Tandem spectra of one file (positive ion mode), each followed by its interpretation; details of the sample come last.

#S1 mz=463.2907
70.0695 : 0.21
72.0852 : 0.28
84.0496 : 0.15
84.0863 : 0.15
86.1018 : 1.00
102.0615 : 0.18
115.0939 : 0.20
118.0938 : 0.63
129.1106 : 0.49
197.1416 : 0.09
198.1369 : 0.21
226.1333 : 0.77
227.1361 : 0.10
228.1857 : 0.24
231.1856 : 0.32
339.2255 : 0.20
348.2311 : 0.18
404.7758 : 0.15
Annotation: Tentative composition C22H40N4NaO5+. Another ion of the same compound would help confirm this. RT 4.5 min.

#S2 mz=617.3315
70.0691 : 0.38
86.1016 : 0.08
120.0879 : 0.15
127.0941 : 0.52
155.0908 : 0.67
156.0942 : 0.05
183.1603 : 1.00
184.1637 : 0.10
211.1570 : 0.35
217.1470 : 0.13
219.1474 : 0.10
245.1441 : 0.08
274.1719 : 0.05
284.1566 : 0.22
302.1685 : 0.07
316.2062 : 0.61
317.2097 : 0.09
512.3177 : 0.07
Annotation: Likely formula C30H44N6O8 ([M+H]+, ion C30H45N6O8+). This scan alone may not settle the call. RT 4.6 min.
Annotated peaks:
m/z 183.1603 C9H19N4+
m/z 284.1566 C8H22N5O6+
m/z 316.2062 C23H26N+
Possible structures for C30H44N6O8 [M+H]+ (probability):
CC(C)CC(NC(=O)C1CCCN1C(=O)C(Cc1ccccc1)NC(=O)C1CCCN1C(=O)CN)C(=O)NC(CO)C(=O)O (in silico) (7%)
CCC(C)C(NC(=O)C1CCCN1C(=O)C(Cc1ccccc1)NC(=O)C1CCCN1C(=O)CN)C(=O)NC(CO)C(=O)O (in silico) (7%)
not listed (86%)

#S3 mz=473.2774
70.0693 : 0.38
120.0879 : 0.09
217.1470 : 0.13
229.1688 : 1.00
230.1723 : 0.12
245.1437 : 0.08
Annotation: Ion formula C25H37N4O5+; adduct and structure open. This scan alone may not settle the call. RT 4.6 min.

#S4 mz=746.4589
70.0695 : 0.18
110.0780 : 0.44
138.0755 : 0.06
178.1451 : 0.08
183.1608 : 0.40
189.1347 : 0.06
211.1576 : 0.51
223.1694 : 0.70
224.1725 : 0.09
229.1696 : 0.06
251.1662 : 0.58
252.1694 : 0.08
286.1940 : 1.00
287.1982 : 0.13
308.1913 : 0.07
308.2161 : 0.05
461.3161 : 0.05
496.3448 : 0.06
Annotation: Likely formula C36H59N9O8 ([M+H]+, ion C36H60N9O8+). This scan alone may not settle the call. RT 4.6 min.
Annotated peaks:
m/z 138.0755 C4H12NO4+
m/z 183.1608 C9H19N4+
m/z 189.1347 C7H17N4O2+
m/z 223.1694 C14H23O2+
m/z 229.1696 C15H21N2+
m/z 251.1662 C18H21N+•
m/z 308.2161 C9H26N9O3+
m/z 461.3161 C30H41N2O2+
m/z 496.3448 C20H46N7O7+

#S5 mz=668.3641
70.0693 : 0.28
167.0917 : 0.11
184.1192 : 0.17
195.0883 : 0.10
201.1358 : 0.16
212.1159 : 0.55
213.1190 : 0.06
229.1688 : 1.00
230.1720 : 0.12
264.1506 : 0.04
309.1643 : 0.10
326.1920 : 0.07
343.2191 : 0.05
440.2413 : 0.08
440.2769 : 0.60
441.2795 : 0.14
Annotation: Likely formula C30H49N7O10 ([M+H]+, ion C30H50N7O10+). Likely class: Peptidomimetics. This scan alone may not settle the call. RT 4.7 min.
Annotated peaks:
m/z 167.0917 C6H15O5+
m/z 184.1192 C7H14N5O+
m/z 195.0883 C8H11N4O2+
m/z 212.1159 C10H16N2O3+•
m/z 326.1920 C12H28N3O7+
m/z 343.2191 C12H31N4O7+

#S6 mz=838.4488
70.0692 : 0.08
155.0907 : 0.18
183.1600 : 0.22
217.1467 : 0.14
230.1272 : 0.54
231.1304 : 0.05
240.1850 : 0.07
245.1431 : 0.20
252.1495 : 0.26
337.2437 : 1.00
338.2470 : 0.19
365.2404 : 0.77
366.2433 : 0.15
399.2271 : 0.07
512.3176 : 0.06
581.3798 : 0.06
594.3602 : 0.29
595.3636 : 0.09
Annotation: Likely formula C41H59N9O10 ([M+H]+, ion C41H60N9O10+). This scan alone may not settle the call. RT 4.7 min.
Annotated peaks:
m/z 183.1600 C9H19N4+
m/z 217.1467 C14H19NO+•
m/z 230.1272 C11H14N6+•
m/z 252.1495 C16H18N3+
m/z 337.2437 C14H33N4O5+
m/z 399.2271 C23H31N2O4+
Possible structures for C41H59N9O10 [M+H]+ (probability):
CCC(C)C(NC(=O)C1CCCN1C(=O)CNC(=O)C1CCCN1C(=O)C(Cc1ccccc1)NC(=O)C1CCCN1)C(=O)N1CCCC1C(=O)NC(CC(N)=O)C(=O)O (35%)
CC(C)CC(NC(=O)C1CCCN1C(=O)CNC(=O)C1CCCN1C(=O)C(Cc1ccccc1)NC(=O)C1CCCN1)C(=O)N1CCCC1C(=O)NC(CC(N)=O)C(=O)O (in silico) (3%)
not listed (62%)

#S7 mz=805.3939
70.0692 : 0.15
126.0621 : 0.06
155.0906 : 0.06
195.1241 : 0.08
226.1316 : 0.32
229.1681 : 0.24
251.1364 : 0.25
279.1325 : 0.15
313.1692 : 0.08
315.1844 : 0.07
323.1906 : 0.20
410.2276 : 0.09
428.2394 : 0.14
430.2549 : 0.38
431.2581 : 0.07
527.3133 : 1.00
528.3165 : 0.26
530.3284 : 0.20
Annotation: Likely formula C37H56N8O10S ([M+H]+, ion C37H57N8O10S+). This scan alone may not settle the call. RT 4.7 min.
Annotated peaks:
m/z 195.1241 C9H15N4O+
m/z 251.1364 C9H15N8O+
m/z 279.1325 C12H17N5O3+•
m/z 323.1906 C16H27N4OS+
m/z 410.2276 C20H32N3O6+
Possible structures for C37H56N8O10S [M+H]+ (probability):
CSCCC(N)C(=O)NC(Cc1ccccc1)C(=O)N1CCCC1C(=O)N1CCCC1C(=O)NC(CCC(N)=O)C(=O)NC(CO)C(=O)NC(C(=O)O)C(C)C (in silico) (15%)
not listed (85%)

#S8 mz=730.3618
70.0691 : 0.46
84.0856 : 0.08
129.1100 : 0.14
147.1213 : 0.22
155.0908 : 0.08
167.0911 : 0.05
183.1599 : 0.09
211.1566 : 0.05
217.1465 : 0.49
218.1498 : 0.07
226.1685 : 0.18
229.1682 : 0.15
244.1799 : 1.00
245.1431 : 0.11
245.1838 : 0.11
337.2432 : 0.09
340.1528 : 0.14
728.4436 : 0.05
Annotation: Likely formula C35H51N7O8S ([M+H]+, ion C35H52N7O8S+). This scan alone may not settle the call. RT 4.7 min.
Annotated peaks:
m/z 167.0911 C6H15O5+
m/z 183.1599 C9H19N4+
m/z 217.1465 C14H19NO+•
m/z 244.1799 C15H22N3+
m/z 245.1431 C10H21N4OS+

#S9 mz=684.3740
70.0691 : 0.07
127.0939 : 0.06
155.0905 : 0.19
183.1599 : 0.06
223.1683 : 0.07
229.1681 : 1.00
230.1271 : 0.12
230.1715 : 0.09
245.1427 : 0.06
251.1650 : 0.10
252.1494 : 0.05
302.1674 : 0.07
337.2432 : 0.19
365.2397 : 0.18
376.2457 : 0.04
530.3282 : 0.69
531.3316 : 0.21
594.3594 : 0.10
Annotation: Likely formula C34H49N7O8 ([M+H]+, ion C34H50N7O8+). Likely class: Polypeptides. This scan alone may not settle the call. RT 4.8 min.
Annotated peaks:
m/z 183.1599 C9H19N4+
m/z 223.1683 C14H23O2+
m/z 230.1271 C11H14N6+•
m/z 251.1650 C15H23O3+
m/z 252.1494 C16H18N3+
m/z 302.1674 C8H24N5O7+
m/z 365.2397 C15H33N4O6+
m/z 376.2457 C18H30N7O2+
m/z 530.3282 C23H44N7O7+

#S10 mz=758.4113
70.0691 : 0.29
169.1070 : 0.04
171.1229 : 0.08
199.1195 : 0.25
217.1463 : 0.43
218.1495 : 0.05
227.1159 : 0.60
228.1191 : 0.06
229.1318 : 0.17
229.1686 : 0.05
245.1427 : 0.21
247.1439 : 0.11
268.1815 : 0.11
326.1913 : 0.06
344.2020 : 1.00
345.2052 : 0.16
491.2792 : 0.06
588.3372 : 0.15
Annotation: Likely formula C37H55N7O10 ([M+H]+, ion C37H56N7O10+). This scan alone may not settle the call. RT 4.8 min.
Annotated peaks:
m/z 199.1195 C8H15N4O2+
m/z 217.1463 C14H19NO+•
m/z 229.1318 C12H15N5+•
m/z 247.1439 C14H19N2O2+
m/z 268.1815 C17H22N3+
m/z 491.2792 C31H39O5+

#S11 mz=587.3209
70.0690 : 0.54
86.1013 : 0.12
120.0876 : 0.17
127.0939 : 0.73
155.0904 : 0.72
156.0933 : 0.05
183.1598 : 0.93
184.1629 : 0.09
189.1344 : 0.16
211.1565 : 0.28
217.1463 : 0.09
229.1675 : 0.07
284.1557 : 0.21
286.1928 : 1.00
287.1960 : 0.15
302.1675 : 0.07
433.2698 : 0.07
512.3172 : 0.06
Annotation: Likely formula C29H42N6O7 ([M+H]+, ion C29H43N6O7+). Likely class: Polypeptides. This scan alone may not settle the call. RT 4.8 min.
Annotated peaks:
m/z 183.1598 C9H19N4+
m/z 189.1344 C7H17N4O2+
m/z 284.1557 C8H22N5O6+
m/z 286.1928 C19H26O2+•
m/z 302.1675 C8H24N5O7+
Possible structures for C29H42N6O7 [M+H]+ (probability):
CC(C)CC(NC(=O)C1CCCN1C(=O)C(Cc1ccccc1)NC(=O)C1CCCN1C(=O)CN)C(=O)NCC(=O)O (in silico) (14%)
not listed (86%)

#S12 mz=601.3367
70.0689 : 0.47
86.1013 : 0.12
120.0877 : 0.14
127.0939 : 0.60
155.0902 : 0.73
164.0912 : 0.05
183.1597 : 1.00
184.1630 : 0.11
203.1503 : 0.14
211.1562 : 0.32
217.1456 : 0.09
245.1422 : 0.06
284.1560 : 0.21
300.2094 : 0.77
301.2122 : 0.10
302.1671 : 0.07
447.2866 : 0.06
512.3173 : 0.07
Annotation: Likely formula C30H44N6O7 ([M+H]+, ion C30H45N6O7+). Likely class: Polypeptides. This scan alone may not settle the call. RT 4.8 min.
Annotated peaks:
m/z 164.0912 C6H14NO4+
m/z 183.1597 C9H19N4+
m/z 203.1503 C8H19N4O2+
m/z 217.1456 C12H17N4+
m/z 284.1560 C8H22N5O6+
m/z 300.2094 C20H28O2+•
m/z 302.1671 C8H24N5O7+
Possible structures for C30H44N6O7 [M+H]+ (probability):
CC(C)CC(NC(=O)C1CCCN1C(=O)C(Cc1ccccc1)NC(=O)C1CCCN1C(=O)CN)C(=O)NC(C)C(=O)O (in silico) (7%)
CCC(C)C(NC(=O)C1CCCN1C(=O)C(Cc1ccccc1)NC(=O)C1CCCN1C(=O)CN)C(=O)NC(C)C(=O)O (in silico) (3%)
not listed (90%)

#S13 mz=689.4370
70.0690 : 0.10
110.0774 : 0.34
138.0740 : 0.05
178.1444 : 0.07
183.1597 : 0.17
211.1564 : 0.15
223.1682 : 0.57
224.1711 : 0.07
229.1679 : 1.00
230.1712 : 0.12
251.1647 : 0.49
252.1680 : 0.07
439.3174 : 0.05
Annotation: Likely formula C34H56N8O7 ([M+H]+, ion C34H57N8O7+). This scan alone may not settle the call. RT 4.8 min.
Annotated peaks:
m/z 178.1444 C8H20NO3+
m/z 183.1597 C9H19N4+
m/z 251.1647 C15H23O3+
Possible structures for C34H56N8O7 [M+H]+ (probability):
CC(C)CC(NC(=O)C1CCCN1C(=O)C(CC(C)C)NC(=O)C1CCCN1C(=O)C(CC(C)C)NC(=O)C(N)Cc1cnc[nH]1)C(=O)O (25%)
CC(C)CC(N)C(=O)NC(Cc1cnc[nH]1)C(=O)NC(CC(C)C)C(=O)N1CCCC1C(=O)NC(CC(C)C)C(=O)N1CCCC1C(=O)O (3%)
not listed (72%)

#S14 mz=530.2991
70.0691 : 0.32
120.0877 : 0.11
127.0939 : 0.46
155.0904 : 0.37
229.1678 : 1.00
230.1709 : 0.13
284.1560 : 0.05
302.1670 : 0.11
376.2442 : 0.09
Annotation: Tentative composition C27H40N5O6+. This scan alone may not settle the call. RT 4.8 min.

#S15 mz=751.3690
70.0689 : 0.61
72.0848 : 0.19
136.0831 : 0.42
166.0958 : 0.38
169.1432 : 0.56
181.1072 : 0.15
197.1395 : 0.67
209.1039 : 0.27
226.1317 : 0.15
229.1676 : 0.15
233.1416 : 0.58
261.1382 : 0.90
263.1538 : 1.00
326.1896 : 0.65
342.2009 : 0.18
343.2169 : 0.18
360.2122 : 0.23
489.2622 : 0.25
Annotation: [M+H]+ of C38H50N6O10; a weak lead is CC(C)C(NC(=O)C1CCCN1C(=O)C(N)Cc1ccc(O)cc1)C(=O)NC(CCC(=O)O)C(=O)N1CCCC1C(=O)NC(Cc1ccccc1)C(=O)O or something close to it. This scan alone may not settle the call. RT 4.9 min.
Annotated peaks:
m/z 166.0958 C6H10N6+•
m/z 181.1072 C7H17O5+
m/z 197.1395 C9H17N4O+
m/z 209.1039 C9H13N4O2+
m/z 226.1317 C11H18N2O3+•
m/z 233.1416 C14H19NO2+•
m/z 261.1382 C18H17N2+
m/z 263.1538 C18H19N2+
m/z 326.1896 C24H24N+
m/z 343.2169 C24H27N2+
m/z 360.2122 C16H30N3O6+
Possible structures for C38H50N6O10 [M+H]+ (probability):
CC(C)C(NC(=O)C1CCCN1C(=O)C(N)Cc1ccc(O)cc1)C(=O)NC(CCC(=O)O)C(=O)N1CCCC1C(=O)NC(Cc1ccccc1)C(=O)O (64%)
CC(C)C(NC(=O)C(N)Cc1ccc(O)cc1)C(=O)N1CCCC1C(=O)NC(CCC(=O)O)C(=O)N1CCCC1C(=O)NC(Cc1ccccc1)C(=O)O (3%)
not listed (33%)

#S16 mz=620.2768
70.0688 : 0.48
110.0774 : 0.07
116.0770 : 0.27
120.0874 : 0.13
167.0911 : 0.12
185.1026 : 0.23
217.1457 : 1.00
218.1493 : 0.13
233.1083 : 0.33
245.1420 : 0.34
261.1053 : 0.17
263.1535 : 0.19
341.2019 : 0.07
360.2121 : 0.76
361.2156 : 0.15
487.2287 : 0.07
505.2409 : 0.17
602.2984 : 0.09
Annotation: Likely formula C29H41N5O8S ([M+H]+, ion C29H42N5O8S+). Likely class: Polypeptides. This scan alone may not settle the call. RT 4.9 min.
Annotated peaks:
m/z 167.0911 C6H15O5+
m/z 185.1026 C7H13N4O2+
m/z 245.1420 C10H21N4OS+
m/z 261.1053 C14H17N2OS+
m/z 360.2121 C16H30N3O6+
m/z 505.2409 C25H35N3O8+•
Possible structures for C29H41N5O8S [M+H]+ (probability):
CSCCC(NC(=O)C(N)CCC(=O)O)C(=O)N1CCCC1C(=O)NC(Cc1ccccc1)C(=O)N1CCCC1C(=O)O (in silico) (18%)
not listed (82%)

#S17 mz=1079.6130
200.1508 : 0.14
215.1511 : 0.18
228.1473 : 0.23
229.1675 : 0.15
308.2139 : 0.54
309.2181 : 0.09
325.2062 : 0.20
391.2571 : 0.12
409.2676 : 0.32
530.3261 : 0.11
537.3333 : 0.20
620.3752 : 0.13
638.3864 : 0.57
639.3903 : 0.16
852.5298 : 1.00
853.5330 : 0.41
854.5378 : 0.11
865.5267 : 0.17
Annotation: Likely formula C49H82N12O15 ([M+H]+, ion C49H83N12O15+). Likely class: Polypeptides. This scan alone may not settle the call. RT 4.9 min.
Annotated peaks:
m/z 200.1508 C8H18N5O+
m/z 391.2571 C18H31N8O2+
m/z 409.2676 C18H33N8O3+
Possible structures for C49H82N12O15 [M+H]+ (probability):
CCC(C)C(NC(=O)C(N)CC(N)=O)C(=O)N1CCCC1C(=O)N1CCCC1C(=O)NC(CC(C)C)C(=O)NC(C(=O)NC(CCC(N)=O)C(=O)NC(C(=O)N1CCCC1C(=O)NC(C(=O)O)C(C)C)C(C)O)C(C)O (18%)
not listed (82%)

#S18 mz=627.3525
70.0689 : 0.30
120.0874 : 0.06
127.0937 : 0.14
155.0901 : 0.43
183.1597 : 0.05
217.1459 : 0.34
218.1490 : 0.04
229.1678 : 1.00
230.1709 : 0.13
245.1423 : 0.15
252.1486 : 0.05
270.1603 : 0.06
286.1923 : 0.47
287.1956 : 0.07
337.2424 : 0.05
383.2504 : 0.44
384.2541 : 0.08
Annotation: [M+H]+ of C32H46N6O7; a weak lead is Isoleucine, L-prolyl-phenylalanyl-prolylglycyl-prolyl-, CCC(C)C(NC(=O)C1CCCN1C(=O)CNC(=O)C1CCCN1C(=O)C(Cc1ccccc1)NC(=O)C1CCCN1)C(=O)O or something close to it. Likely class: Polypeptides. This scan alone may not settle the call. RT 4.9 min.
Annotated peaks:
m/z 183.1597 C9H19N4+
m/z 217.1459 C14H19NO+•
m/z 252.1486 C16H18N3+
m/z 270.1603 C16H20N3O+
m/z 383.2504 C15H35N4O7+
Possible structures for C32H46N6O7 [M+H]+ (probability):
Isoleucine, L-prolyl-phenylalanyl-prolylglycyl-prolyl-, CCC(C)C(NC(=O)C1CCCN1C(=O)CNC(=O)C1CCCN1C(=O)C(Cc1ccccc1)NC(=O)C1CCCN1)C(=O)O (31%)
CCC(C)C(NC(=O)C1CCCN1C(=O)CNC(=O)C1CCCN1C(=O)C1CCCN1C(=O)C(N)Cc1ccccc1)C(=O)O (in silico) (3%)
not listed (66%)

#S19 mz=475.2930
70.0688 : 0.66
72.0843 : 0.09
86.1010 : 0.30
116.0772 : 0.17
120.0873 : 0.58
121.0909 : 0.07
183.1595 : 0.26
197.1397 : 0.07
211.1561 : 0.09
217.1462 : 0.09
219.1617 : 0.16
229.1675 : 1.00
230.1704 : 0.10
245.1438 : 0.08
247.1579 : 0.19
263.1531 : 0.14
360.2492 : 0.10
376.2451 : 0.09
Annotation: Ion formula C25H39N4O5+; adduct and structure open. This scan alone may not settle the call. RT 4.9 min.

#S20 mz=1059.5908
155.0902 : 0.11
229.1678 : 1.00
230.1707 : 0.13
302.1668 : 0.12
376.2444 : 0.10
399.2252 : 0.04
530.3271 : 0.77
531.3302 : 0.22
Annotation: Ion formula C54H79N10O12+; adduct and structure open. This scan alone may not settle the call. RT 4.9 min.

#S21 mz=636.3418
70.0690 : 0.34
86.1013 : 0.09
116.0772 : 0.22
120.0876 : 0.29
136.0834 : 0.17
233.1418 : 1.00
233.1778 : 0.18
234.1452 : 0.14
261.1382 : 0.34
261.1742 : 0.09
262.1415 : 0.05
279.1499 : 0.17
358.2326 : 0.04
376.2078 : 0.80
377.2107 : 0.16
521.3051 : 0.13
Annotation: Likely formula C34H45N5O7 ([M+H]+, ion C34H46N5O7+). This scan alone may not settle the call. RT 4.9 min.
Annotated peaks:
m/z 233.1418 C14H19NO2+•
m/z 233.1778 C15H23NO+•
m/z 261.1382 C18H17N2+
m/z 279.1499 C18H19N2O+
m/z 358.2326 C17H32N3O5+
m/z 376.2078 C16H30N3O7+

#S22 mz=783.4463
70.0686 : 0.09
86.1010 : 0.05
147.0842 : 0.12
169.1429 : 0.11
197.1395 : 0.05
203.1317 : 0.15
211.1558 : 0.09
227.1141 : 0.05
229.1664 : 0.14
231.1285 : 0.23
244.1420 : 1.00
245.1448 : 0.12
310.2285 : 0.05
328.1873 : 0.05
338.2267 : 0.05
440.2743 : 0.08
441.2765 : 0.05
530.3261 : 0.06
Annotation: Tentative composition C36H63N8O9S+. This scan alone may not settle the call. RT 5.1 min.
Annotated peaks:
m/z 147.0842 C7H15OS+
m/z 197.1395 C9H17N4O+
m/z 203.1317 C8H19N4S+
m/z 211.1558 C10H19N4O+
m/z 227.1141 C9H15N4O3+
m/z 229.1664 C10H21N4O2+
m/z 310.2285 C20H28N3+
m/z 338.2267 C18H32N3OS+

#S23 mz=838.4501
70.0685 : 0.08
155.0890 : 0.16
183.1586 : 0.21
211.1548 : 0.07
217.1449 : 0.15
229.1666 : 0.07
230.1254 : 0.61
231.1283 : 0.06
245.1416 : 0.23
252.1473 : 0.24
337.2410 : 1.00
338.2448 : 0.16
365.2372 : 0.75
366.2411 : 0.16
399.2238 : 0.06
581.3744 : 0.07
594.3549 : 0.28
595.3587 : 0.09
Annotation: Likely formula C41H59N9O10 ([M+H]+, ion C41H60N9O10+). This scan alone may not settle the call. RT 5.2 min.
Annotated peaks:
m/z 211.1548 C10H19N4O+
m/z 217.1449 C12H17N4+
m/z 229.1666 C10H21N4O2+
m/z 230.1254 C8H16N5O3+
m/z 245.1416 C15H19NO2+•
m/z 252.1473 C13H20N2O3+•
m/z 337.2410 C23H31NO+•
Possible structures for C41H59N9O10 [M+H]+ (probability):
CCC(C)C(NC(=O)C1CCCN1C(=O)CNC(=O)C1CCCN1C(=O)C(Cc1ccccc1)NC(=O)C1CCCN1)C(=O)N1CCCC1C(=O)NC(CC(N)=O)C(=O)O (31%)
not listed (69%)

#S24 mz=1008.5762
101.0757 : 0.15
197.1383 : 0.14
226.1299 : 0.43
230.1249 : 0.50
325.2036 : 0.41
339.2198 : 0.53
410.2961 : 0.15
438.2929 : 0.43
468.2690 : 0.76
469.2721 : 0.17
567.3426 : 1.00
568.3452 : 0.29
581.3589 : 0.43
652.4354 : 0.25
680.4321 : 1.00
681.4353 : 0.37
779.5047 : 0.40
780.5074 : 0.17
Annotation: [M+H]+ of C46H77N11O14; a weak lead is CCC(C)C(NC(=O)C(CCC(=O)O)NC(=O)C(CC(C)C)NC(=O)C(CCC(N)=O)NC(=O)C1CCCN1C(=O)C(N)C(C)C)C(=O)NC(C(=O)N1CCCC1C(=O)NC(CC(N)=O)C(=O)O)C(C)C or something close to it. This scan alone may not settle the call. RT 5.2 min.
Annotated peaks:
m/z 197.1383 C7H15N7+•
m/z 226.1299 C9H16N5O2+
m/z 230.1249 C8H16N5O3+
m/z 325.2036 C21H27NO2+•
m/z 410.2961 C17H40N5O6+
Possible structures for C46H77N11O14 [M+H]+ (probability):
CCC(C)C(NC(=O)C(CCC(=O)O)NC(=O)C(CC(C)C)NC(=O)C(CCC(N)=O)NC(=O)C1CCCN1C(=O)C(N)C(C)C)C(=O)NC(C(=O)N1CCCC1C(=O)NC(CC(N)=O)C(=O)O)C(C)C (19%)
not listed (81%)

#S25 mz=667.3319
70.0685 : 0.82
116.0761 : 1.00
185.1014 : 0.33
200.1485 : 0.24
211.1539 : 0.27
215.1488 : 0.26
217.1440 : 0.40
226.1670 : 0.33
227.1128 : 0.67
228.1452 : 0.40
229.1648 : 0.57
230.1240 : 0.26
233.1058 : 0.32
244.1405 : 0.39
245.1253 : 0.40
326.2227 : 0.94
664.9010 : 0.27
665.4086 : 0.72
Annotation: Tentative composition C30H47N6O11+. This spectrum alone may not be enough to confirm it. RT 5.3 min.

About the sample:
Species: Burkholderia
Mass spectrometer: impact
Strain: Burkholderia cenocepacia J2315
Genotype: hmgA variant
Medium: LB
Extract: solid-phase extraction
Dataset: Burkholderia trimethoprim LB
